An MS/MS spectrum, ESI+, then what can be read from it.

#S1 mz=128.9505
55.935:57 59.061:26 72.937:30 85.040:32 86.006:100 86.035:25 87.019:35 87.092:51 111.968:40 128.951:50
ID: Reads as inorganic or metal-containing ion. A better scan would help confirm this. Eluted at 5.8 min.

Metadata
Mass spectrometer: Q Exactive
Sample: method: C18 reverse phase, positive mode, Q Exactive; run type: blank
Study: CMI - SEED - Cecum Metabolomics
Repository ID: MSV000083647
